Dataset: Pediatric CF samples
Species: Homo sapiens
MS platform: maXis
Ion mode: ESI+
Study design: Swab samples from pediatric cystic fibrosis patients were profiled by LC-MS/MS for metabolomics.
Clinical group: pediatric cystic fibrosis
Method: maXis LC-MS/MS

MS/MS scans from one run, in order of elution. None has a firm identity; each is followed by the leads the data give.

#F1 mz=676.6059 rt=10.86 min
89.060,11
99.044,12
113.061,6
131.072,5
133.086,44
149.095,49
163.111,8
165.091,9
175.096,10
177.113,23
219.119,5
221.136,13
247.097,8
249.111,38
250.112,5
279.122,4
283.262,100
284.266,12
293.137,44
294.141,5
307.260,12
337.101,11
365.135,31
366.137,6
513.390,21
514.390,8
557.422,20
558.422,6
By mass alone: 165.091 C10H13O2+, 133.086 C6H13O3+, 99.044 C5H7O2+. Commonly read as 133.086 (polyethylene glycol unit), though other structures fit. No confident formula. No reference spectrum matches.

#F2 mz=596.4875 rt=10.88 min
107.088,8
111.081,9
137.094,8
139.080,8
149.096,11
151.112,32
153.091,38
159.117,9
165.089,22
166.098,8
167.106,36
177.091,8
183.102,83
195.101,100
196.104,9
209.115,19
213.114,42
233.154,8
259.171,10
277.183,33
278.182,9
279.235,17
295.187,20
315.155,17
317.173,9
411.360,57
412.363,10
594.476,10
Composition C35H66NO6+; not identified further. A better scan would help confirm this. Confidence 0.91.
Peaks: 111.081 C7H11O+ | 149.096 C10H13O+ | 151.112 C10H15O+ | 153.091 C9H13O2+ | 159.117 C12H15+ | 167.106 C10H15O2+ | 177.091 C11H13O2+ | 183.102 C10H15O3+ | 195.101 C11H15O3+ | 213.114 C14H15NO+• | 277.183 C20H23N+•

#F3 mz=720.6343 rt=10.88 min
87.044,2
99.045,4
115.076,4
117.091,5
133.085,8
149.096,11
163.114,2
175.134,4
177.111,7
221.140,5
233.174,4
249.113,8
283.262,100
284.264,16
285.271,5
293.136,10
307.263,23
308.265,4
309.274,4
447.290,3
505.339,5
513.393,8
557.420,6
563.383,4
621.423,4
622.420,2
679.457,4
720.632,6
Tentatively CCCCCCCCCCCCCCCC(=O)OCCOCCOCCOCCOCCOCCOCCCCCCCCCCCCC or a related isomer (C41H82O8, [M+NH4]+). A better scan would help confirm this. Confidence 0.58.
Chance of each structure for C41H82O8 [M+NH4]+: CCCCCCCCCCCCCCCC(=O)OCCOCCOCCOCCOCCOCCOCCCCCCCCCCCCC, p=0.58 | other, p=0.42
Peaks: 117.091 C6H13O2+ | 149.096 C10H13O+ | 233.174 C12H25O4+ | 283.262 C18H35O2+ | 307.263 C20H35O2+ | 720.632 C41H86NO8+ (precursor)

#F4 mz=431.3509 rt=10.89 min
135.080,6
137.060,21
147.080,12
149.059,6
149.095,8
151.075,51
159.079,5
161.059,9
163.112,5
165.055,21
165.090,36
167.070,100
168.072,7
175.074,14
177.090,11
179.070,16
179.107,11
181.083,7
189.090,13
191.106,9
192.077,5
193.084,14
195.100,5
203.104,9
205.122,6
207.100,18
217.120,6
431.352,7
Ion C28H47O3+, likely [M+H]+ of C28H46O3; structure open. Confidence 0.71.
Chance of each structure for C28H46O3 [M+H]+: CC1=C(C)C2=C(CCC(C)(CCCC(C)CCCC(C)CCCC(C)C)O2)C(=O)C1=O, p=0.11 | CC(=CCC1=C(O)C(C)=C(C)C(=O)C1=O)CCCC(C)CCCC(C)CCCC(C)C, p=0.06 | Cc1c(O)cc2c(c1C)OC(C)(CCCC(C)CCCC(C)CCCC(C)C)CC2=O, p=0.05 | Cc1c(O)cc2c(c1C=O)OC(C)(CCCC(C)CCCC(C)CCCC(C)C)CC2, p=0.03 | other, p=0.75
Peaks: 135.080 C9H11O+ | 137.060 C8H9O2+ | 147.080 C10H11O+ | 149.059 C9H9O2+ | 149.095 C10H13O+ | 151.075 C9H11O2+ | 161.059 C10H9O2+ | 163.112 C11H15O+ | 165.055 C9H9O3+ | 165.090 C10H13O2+ | 167.070 C9H11O3+ | 175.074 C11H11O2+ | 177.090 C11H13O2+ | 179.070 C10H11O3+ | 179.107 C11H15O2+ | 189.090 C12H13O2+ | 191.106 C12H15O2+ | 195.100 C11H15O3+ | 205.122 C13H17O2+ | 431.352 C28H47O3+ (precursor)

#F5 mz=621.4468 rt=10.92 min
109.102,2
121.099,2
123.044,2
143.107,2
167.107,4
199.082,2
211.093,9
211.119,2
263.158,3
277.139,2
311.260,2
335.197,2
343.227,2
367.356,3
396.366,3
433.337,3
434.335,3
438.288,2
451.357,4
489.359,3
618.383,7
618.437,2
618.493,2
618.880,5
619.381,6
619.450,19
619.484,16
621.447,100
Tentative composition C38H62NaO5+. This ion alone may not settle the call.

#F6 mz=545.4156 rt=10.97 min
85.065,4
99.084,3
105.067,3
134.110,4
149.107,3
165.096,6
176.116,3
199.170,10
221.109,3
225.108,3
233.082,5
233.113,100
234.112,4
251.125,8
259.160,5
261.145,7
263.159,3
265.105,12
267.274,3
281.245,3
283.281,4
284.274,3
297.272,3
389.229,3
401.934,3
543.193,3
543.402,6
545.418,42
Tentative composition C32H58NaO5+. A better scan would help confirm this.

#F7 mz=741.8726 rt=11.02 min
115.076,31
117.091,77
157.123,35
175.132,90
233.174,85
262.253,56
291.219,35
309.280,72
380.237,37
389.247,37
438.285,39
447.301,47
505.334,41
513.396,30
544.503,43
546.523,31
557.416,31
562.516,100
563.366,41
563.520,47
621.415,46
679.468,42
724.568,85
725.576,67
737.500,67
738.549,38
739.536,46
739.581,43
By mass alone: 157.123 C9H17O2+, 117.091 C6H13O2+, 115.076 C6H11O2+. No confident formula. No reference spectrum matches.

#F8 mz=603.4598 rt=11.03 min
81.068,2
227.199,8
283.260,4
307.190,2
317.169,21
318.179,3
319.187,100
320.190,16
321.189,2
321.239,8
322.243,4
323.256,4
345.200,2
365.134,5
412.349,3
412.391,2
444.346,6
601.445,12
Tentative composition C35H64NaO6+. Confidence 0.56.
Chance of each structure for C35H64O6 [M+Na]+: Longifolicin, CCCCCCCCCCCCCCC(O)C1CCC(C(O)CCC(O)CCCCCCCC2=CC(C)OC2=O)O1, p=0.04 | Murisolin, CCCCCCCCCCCCC(O)C1CCC(C(O)CCCCCCCCCCC(O)CC2=CC(C)OC2=O)O1, p=0.04 | Corossoline, CCCCCCCCCCCCC(O)C1CCC(C(O)CCCCC(O)CCCCCCCC2=CC(C)OC2=O)O1, p=0.03 | other, p=0.89
Peaks: 319.187 C17H28NaO4+ | 321.239 C18H34NaO3+ | 323.256 C18H36NaO3+

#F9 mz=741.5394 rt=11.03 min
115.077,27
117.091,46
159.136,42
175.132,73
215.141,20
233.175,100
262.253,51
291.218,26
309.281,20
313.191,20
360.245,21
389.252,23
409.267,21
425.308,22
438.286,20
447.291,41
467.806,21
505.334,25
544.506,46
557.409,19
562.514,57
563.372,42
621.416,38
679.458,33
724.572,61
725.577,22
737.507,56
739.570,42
By mass alone: 117.091 C6H13O2+. No confident formula. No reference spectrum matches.

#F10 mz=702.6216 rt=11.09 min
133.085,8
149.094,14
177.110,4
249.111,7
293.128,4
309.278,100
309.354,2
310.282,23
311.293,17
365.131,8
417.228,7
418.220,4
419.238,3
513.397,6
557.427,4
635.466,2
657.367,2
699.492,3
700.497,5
Tentative composition C41H84NO7+. Confidence 0.55.
Peaks: 309.278 C20H37O2+ | 311.293 C20H39O2+

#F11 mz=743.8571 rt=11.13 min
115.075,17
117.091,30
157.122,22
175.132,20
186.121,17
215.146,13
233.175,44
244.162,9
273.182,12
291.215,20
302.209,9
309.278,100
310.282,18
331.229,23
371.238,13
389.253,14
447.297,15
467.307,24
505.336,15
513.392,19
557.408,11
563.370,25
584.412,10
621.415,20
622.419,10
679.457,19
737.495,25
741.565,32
By mass alone: 157.122 C9H17O2+, 117.091 C6H13O2+. No confident formula. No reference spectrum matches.

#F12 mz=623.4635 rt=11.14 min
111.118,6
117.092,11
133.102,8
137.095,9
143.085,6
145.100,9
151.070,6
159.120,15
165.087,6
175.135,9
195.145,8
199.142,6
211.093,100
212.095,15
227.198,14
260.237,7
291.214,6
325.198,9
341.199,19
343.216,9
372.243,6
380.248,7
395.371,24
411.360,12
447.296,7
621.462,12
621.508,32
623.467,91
Tentative composition C38H64NaO5+. This ion alone may not settle the call.

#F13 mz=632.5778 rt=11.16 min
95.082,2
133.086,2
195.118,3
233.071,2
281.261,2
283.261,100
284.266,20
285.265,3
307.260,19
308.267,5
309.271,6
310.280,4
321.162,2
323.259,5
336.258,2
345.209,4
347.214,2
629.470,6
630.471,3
Composition C37H78NO6+; not identified further. A better scan would help confirm this.

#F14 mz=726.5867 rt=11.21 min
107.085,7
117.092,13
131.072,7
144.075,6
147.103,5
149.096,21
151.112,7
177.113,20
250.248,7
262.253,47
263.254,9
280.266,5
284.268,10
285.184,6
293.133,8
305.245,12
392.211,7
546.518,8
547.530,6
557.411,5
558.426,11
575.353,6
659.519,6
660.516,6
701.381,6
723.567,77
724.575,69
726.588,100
Tentative composition C42H80NO8+.

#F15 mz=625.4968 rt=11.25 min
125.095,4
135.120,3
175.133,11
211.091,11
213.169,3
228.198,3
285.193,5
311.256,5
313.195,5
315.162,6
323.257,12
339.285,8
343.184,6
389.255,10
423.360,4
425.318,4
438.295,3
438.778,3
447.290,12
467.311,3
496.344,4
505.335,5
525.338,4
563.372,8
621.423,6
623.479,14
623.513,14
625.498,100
Tentative composition C35H70NaO7+. This ion alone may not settle the call.
